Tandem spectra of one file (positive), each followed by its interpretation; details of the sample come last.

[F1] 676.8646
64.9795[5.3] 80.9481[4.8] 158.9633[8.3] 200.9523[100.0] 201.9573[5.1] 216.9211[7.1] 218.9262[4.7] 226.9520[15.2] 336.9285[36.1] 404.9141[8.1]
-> Reads as inorganic or metal-containing ion. RT = 603 s

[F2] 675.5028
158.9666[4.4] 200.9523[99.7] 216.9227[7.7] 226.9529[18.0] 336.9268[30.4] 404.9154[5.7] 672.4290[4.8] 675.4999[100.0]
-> Reads as inorganic or metal-containing ion. RT = 542 s

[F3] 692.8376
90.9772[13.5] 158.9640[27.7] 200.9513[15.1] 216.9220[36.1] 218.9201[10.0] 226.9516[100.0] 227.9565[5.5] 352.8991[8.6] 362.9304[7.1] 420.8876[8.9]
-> Reads as inorganic or metal-containing ion. RT = 601 s

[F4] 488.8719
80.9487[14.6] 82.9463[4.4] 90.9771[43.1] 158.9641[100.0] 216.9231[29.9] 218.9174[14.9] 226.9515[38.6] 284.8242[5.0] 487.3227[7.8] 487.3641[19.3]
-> Reads as inorganic or metal-containing ion. RT = 618 s

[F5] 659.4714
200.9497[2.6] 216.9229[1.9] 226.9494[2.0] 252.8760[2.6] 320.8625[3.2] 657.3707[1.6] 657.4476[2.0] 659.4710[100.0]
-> Tentative composition C34H68NaO10+. This ion alone may not settle the call. RT = 532 s

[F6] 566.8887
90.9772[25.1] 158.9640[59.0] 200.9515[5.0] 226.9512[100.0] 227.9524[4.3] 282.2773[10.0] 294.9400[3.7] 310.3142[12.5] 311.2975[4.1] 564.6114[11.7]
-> Probably not a sample metabolite as such: salt cluster ion, C8O8F12Na5+. RT = 603 s

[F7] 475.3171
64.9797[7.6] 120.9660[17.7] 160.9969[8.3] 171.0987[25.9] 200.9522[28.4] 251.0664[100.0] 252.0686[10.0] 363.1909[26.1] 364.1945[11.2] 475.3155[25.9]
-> Likely formula C23H49O6P ([M+Na]+, ion C23H49NaO6P+). RT = 513 s

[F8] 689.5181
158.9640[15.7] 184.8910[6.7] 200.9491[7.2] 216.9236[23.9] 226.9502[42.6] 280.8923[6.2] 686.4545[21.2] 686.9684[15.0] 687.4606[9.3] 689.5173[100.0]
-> Reads as inorganic or metal-containing ion. RT = 553 s

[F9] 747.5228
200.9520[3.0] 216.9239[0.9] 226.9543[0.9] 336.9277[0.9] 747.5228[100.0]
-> Tentative composition C38H76NaO12+. This scan alone may not settle the call. RT = 529 s.
Annotated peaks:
  747.5228 precursor
  200.9520 C2HO11+
Structure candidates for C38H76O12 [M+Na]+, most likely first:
  CCCCCCCCCCCCCCCCCC(=O)OCCOCCOCCOCCOCCOCCOCCOCCOCCOCCO: 26%
  not listed: 74%

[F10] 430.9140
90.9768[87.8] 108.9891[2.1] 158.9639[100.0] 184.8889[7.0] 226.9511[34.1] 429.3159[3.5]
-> Probably not a sample metabolite as such: salt cluster ion, C6H6O12Na7+. RT = 617 s

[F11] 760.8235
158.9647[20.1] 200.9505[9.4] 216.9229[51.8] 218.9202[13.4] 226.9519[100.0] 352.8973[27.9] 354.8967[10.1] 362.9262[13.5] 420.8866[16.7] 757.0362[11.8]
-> Probably not a sample metabolite as such: salt cluster ion, C10H10O20ClNa12+. RT = 616 s

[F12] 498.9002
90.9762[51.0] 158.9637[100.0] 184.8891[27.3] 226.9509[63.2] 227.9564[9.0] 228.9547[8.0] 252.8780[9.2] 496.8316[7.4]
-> Probably not a sample metabolite as such: salt cluster ion, C7H3O10F6Na6+. RT = 551 s

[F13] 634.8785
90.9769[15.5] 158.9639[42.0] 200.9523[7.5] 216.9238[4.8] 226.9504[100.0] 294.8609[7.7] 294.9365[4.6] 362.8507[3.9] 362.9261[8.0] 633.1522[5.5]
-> Reads as inorganic or metal-containing ion. RT = 613 s

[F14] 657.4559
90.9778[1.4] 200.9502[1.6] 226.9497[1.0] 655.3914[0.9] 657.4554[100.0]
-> Composition C34H66NaO10+; not identified further. This ion alone may not settle the call. RT = 505 s

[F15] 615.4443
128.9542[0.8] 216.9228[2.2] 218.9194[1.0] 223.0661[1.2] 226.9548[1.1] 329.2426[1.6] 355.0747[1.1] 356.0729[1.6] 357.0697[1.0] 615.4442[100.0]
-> Reads as siloxane background ion. This scan alone may not settle the call. RT = 533 s

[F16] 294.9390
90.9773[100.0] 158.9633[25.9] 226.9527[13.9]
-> Reads as inorganic or metal-containing ion. RT = 607 s

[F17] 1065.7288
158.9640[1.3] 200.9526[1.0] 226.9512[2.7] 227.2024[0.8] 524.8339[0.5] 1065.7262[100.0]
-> Tentative composition C56H105O18+. This ion alone may not settle the call. RT = 569 s

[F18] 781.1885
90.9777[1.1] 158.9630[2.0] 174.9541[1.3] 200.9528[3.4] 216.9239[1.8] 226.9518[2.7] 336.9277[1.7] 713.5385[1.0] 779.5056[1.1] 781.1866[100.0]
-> Reads as siloxane background ion. This scan alone may not settle the call. RT = 589 s

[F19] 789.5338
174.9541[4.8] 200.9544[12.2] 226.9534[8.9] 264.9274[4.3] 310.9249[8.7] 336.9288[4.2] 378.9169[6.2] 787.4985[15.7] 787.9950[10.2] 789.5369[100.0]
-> Tentative composition C40H78NaO13+. This ion alone may not settle the call. RT = 502 s

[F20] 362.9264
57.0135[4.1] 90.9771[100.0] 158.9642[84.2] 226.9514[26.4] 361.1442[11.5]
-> Reads as inorganic or metal-containing ion. RT = 608 s

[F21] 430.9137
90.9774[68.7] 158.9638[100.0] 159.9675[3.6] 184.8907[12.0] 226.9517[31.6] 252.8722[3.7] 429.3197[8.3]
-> Probably not a sample metabolite as such: salt cluster ion, C6H6O12Na7+. RT = 583 s

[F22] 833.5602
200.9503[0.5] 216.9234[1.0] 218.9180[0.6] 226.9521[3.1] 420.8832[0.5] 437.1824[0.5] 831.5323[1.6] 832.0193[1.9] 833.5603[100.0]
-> Tentative composition C42H82NaO14+. This ion alone may not settle the call. RT = 500 s

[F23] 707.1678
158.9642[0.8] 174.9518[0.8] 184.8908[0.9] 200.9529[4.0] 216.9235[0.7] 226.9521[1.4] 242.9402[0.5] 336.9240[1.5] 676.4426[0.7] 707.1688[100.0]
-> Reads as siloxane background ion. This scan alone may not settle the call. RT = 562 s

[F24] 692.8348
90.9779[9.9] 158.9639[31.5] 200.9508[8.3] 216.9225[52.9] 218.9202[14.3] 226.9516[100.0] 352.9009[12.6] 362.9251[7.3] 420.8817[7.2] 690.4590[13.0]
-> Reads as inorganic or metal-containing ion. RT = 634 s

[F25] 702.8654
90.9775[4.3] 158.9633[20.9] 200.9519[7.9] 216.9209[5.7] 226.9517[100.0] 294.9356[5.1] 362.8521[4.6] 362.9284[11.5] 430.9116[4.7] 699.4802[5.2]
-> Candidate ion formulas, none certain: C14H15BrCl2N2NaO20+, score 0.68. Top candidate: [M+Na]+ of C14H15BrCl2N2O20. RT = 600 s

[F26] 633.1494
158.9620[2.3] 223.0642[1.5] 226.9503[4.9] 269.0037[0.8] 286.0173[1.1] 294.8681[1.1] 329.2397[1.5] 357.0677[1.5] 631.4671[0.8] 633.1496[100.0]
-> Tentative composition C33H31Cl2N4O3S+. This scan alone may not settle the call. RT = 534 s

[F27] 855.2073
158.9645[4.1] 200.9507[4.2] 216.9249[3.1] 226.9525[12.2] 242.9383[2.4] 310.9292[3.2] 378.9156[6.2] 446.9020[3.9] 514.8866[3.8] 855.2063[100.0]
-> Reads as siloxane background ion. This scan alone may not settle the call. RT = 615 s

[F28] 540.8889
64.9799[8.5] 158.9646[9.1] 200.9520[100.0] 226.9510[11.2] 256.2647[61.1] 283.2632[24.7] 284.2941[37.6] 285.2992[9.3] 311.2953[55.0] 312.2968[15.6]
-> Reads as inorganic or metal-containing ion. RT = 590 s

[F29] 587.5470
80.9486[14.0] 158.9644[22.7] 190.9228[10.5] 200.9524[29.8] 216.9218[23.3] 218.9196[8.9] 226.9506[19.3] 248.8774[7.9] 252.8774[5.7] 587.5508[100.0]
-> Reads as inorganic or metal-containing ion. RT = 630 s

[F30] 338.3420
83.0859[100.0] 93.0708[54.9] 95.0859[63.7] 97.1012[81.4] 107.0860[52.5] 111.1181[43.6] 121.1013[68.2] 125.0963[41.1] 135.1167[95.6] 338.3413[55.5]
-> Likely formula C22H43NO ([M+H]+, ion C22H44NO+). Likely class: Fatty Acyls. RT = 550 s.
Annotated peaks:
  338.3413 precursor
  135.1167 C10H15+
  125.0963 C8H13O+
  121.1013 C9H13+
  107.0860 C8H11+
  97.1012 C7H13+
  95.0859 C7H11+
  83.0859 C6H11+

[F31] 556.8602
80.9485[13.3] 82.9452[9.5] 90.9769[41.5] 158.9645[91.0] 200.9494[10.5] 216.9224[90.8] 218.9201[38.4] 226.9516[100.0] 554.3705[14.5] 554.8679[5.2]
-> Reads as inorganic or metal-containing ion. RT = 619 s

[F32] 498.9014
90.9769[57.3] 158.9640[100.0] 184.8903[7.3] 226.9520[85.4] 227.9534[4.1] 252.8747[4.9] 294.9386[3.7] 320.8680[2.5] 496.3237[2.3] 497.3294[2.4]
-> Probably not a sample metabolite as such: salt cluster ion, C7H3O10F6Na6+. RT = 614 s

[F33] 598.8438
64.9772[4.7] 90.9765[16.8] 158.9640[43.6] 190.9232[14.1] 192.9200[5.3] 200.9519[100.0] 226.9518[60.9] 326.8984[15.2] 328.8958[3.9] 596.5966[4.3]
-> Reads as inorganic or metal-containing ion. RT = 625 s

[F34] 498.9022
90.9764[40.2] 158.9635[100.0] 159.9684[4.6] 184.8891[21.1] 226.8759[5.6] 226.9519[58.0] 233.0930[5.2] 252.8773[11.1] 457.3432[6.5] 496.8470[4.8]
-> Probably not a sample metabolite as such: salt cluster ion, C7H3O10F6Na6+. RT = 582 s

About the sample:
Source given for the study: Marine Sediment
Acquired on: impact
Method: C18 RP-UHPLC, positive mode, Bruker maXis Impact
Extract: 50% methanol
Material: marine reef sediment
Title: SEED Sediment Samples Dec 2018
